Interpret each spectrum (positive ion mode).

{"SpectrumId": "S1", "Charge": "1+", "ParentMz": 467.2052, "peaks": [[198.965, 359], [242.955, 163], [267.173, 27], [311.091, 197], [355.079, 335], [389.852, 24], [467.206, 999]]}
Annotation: Formula candidates: C20H36O10P+ (93% of fragment height). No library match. Elutes at 764 s.

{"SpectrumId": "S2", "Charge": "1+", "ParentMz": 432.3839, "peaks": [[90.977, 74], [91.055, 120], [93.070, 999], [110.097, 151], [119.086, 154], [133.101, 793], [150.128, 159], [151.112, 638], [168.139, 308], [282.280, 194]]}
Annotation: Ion C28H50NO2+, likely [M+H]+ of C28H49NO2; structure open. Elutes at 529 s.
Fragment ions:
  91.055 C7H7+
  93.070 C7H9+
  110.097 C7H12N+
  119.086 C9H11+
  133.101 C10H13+
  150.128 C10H16N+
  151.112 C10H15O+
  168.139 C10H18NO+
  282.280 C18H36NO+

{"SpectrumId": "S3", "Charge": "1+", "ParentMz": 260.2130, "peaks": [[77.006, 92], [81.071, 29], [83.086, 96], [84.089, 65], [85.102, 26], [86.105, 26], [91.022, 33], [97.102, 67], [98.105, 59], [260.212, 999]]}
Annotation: Ion formula probably C15H31OS+. The selected precursor is its M+1 isotope peak. Elutes at 61 s.

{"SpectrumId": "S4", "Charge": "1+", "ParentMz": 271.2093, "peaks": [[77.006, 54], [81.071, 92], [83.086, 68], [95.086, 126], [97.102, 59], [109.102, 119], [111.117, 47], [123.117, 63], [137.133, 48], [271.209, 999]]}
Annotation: Small ions: 137.133 C10H17+, 123.117 C9H15+, 111.117 C8H15+, 109.102 C8H13+, 97.102 C7H13+, 95.086 C7H11+, 83.086 C6H11+, 81.071 C6H9+. No formula scored well. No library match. Elutes at 64 s.

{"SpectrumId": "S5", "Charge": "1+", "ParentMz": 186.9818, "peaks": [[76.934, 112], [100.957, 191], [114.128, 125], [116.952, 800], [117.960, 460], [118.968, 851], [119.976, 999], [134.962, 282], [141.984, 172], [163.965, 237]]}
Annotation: Likely inorganic or metal-containing ion. Elutes at 66 s.

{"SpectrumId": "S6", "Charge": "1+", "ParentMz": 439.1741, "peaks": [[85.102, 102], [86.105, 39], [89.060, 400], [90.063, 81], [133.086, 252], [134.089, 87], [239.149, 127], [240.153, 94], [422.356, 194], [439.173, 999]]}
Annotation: Ion formula probably C20H32KO8+. This ion alone may not settle the call. Elutes at 62 s.
Fragment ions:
  85.102 C6H13+
  89.060 C4H9O2+
  133.086 C6H13O3+
  240.153 C17H20O+•
  439.173 C20H32KO8+ (precursor)

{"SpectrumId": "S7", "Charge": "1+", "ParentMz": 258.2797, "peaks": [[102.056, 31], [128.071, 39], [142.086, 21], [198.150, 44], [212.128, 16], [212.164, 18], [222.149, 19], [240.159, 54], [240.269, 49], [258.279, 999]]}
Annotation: Ion formula probably C16H36NO+. Elutes at 65 s.

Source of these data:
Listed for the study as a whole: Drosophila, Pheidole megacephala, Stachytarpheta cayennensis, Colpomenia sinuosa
Instrument: Q Exactive
Material: seawater dissolved organic matter
Latitude and longitude as deposited: 21.62 N, 158.02 W
Extract: methanol (100%)
Method: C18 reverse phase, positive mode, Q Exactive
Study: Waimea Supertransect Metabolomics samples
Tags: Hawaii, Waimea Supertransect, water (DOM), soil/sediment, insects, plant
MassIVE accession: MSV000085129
